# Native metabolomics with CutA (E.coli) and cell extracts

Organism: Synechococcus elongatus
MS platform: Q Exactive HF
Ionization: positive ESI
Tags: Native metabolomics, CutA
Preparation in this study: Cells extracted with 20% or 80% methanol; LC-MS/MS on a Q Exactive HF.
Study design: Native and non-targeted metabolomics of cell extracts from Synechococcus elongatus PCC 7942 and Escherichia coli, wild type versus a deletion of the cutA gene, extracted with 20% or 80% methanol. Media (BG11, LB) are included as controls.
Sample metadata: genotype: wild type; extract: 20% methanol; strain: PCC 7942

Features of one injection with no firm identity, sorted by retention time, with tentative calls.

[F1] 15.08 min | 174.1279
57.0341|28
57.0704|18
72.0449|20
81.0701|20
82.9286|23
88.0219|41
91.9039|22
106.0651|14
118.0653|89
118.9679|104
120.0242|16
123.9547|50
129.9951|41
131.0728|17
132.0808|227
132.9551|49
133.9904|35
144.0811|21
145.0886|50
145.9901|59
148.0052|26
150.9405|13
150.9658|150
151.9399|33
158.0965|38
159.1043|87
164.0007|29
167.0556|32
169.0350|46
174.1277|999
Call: Likely formula C12H15N ([M+H]+, ion C12H16N+).

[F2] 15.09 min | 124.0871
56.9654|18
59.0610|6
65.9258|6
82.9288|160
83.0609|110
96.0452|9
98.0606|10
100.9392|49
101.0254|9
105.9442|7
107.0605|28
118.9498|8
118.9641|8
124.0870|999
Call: Best ion formula, uncertain: C6H10N3+.

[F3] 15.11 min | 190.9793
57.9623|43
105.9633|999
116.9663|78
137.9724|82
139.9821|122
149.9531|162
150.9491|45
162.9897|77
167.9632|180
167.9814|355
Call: Likely inorganic or metal-containing ion.

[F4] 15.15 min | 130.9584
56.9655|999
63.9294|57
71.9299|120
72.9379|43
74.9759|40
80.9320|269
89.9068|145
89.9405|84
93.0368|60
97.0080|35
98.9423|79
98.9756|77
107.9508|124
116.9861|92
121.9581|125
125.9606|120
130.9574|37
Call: Likely inorganic or metal-containing ion.

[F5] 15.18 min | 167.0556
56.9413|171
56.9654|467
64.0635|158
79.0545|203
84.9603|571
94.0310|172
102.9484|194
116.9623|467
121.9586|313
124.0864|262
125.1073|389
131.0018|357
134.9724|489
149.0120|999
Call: No confident match or formula.

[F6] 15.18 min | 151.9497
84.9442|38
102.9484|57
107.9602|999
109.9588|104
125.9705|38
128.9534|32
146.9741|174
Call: Likely inorganic or metal-containing ion.

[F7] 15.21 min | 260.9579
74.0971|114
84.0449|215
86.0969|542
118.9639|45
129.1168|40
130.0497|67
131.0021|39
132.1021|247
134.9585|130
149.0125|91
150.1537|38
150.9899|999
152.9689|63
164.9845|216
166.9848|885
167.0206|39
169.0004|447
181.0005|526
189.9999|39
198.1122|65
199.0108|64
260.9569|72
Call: Mass differences fit SO3 to 181.0005.

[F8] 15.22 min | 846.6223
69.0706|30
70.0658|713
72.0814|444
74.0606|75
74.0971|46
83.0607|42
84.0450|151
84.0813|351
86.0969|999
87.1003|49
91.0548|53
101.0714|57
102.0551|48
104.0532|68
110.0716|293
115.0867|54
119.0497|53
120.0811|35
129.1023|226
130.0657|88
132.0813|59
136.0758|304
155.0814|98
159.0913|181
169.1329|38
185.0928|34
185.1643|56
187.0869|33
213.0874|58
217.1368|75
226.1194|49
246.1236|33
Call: By mass alone: 155.0814 C7H11N2O2+, 136.0758 C8H10NO+, 132.0813 C9H10N+, 130.0657 C9H8N+, 129.1023 C6H13N2O+, 115.0867 C5H11N2O+, 110.0716 C5H8N3+, 101.0714 C4H9N2O+, 91.0548 C7H7+, 86.0969 C5H12N+, 84.0813 C5H10N+, 84.0450 C4H6NO+.

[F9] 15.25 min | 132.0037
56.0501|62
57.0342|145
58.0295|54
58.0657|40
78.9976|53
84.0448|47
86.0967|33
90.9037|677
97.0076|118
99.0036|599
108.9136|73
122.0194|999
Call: Reads as magnesium adduct ion (MgC4H5O2Na+).

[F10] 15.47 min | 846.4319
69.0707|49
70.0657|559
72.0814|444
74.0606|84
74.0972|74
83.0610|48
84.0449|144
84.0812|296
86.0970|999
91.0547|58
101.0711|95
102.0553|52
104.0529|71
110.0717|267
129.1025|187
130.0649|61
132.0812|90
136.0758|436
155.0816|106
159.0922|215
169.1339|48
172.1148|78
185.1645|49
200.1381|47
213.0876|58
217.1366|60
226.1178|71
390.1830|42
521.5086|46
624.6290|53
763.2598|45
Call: By mass alone: 159.0922 C10H11N2+, 155.0816 C7H11N2O2+, 136.0758 C8H10NO+, 132.0812 C9H10N+, 130.0649 C9H8N+, 129.1025 C6H13N2O+, 110.0717 C5H8N3+, 102.0553 C4H8NO2+, 101.0711 C4H9N2O+, 91.0547 C7H7+, 86.0970 C5H12N+, 84.0812 C5H10N+, 84.0449 C4H6NO+, 74.0606 C3H8NO+.

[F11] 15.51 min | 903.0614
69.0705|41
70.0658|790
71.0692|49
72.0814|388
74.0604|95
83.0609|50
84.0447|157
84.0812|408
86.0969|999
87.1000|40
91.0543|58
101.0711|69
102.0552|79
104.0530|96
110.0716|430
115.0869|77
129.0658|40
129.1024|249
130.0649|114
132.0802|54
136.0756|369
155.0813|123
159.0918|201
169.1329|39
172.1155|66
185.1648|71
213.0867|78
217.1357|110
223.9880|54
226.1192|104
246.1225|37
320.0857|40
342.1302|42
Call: By mass alone: 159.0918 C10H11N2+, 155.0813 C7H11N2O2+, 136.0756 C8H10NO+, 130.0649 C9H8N+, 129.1024 C6H13N2O+, 115.0869 C5H11N2O+, 110.0716 C5H8N3+, 102.0552 C4H8NO2+, 101.0711 C4H9N2O+, 91.0543 C7H7+, 86.0969 C5H12N+, 84.0812 C5H10N+, 84.0447 C4H6NO+, 83.0609 C4H7N2+, 74.0604 C3H8NO+.

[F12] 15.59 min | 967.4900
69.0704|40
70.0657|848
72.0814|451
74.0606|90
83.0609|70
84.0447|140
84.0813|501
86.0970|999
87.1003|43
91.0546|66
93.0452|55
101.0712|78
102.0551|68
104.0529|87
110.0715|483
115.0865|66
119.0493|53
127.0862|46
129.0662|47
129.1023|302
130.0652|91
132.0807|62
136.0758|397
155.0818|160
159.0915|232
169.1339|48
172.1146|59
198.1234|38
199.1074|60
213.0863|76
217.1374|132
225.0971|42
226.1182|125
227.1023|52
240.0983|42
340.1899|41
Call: By mass alone: 159.0915 C10H11N2+, 155.0818 C7H11N2O2+, 136.0758 C8H10NO+, 132.0807 C9H10N+, 130.0652 C9H8N+, 129.1023 C6H13N2O+, 115.0865 C5H11N2O+, 110.0715 C5H8N3+, 102.0551 C4H8NO2+, 101.0712 C4H9N2O+, 93.0452 C5H5N2+, 91.0546 C7H7+, 86.0970 C5H12N+, 84.0813 C5H10N+, 84.0447 C4H6NO+, 83.0609 C4H7N2+, 74.0606 C3H8NO+.

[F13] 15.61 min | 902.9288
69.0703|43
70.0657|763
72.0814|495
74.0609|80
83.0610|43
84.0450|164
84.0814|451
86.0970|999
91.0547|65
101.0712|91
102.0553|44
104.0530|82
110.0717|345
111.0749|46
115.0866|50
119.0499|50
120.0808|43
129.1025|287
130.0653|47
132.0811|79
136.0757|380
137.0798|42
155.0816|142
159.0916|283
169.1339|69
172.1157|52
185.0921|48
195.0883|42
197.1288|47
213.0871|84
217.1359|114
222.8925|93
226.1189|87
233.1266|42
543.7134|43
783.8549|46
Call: By mass alone: 169.1339 C9H17N2O+, 159.0916 C10H11N2+, 155.0816 C7H11N2O2+, 136.0757 C8H10NO+, 132.0811 C9H10N+, 129.1025 C6H13N2O+, 115.0866 C5H11N2O+, 110.0717 C5H8N3+, 101.0712 C4H9N2O+, 91.0547 C7H7+, 86.0970 C5H12N+, 84.0814 C5H10N+, 84.0450 C4H6NO+, 70.0657 C4H8N+.

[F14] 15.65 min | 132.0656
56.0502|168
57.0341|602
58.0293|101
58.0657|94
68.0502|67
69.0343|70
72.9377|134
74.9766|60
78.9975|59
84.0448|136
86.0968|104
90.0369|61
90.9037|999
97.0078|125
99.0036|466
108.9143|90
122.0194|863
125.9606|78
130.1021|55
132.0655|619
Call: The ion is C5H10NO3+. Much of the strong signal is not assigned to this ion.

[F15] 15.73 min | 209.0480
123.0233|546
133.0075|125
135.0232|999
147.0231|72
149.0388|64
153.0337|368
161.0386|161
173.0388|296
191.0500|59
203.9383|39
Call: Reads as calcium adduct ion (CaC9H13O3+).

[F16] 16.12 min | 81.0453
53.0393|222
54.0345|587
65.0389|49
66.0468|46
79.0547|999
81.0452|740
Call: Mass differences fit HCN to 54.0345.
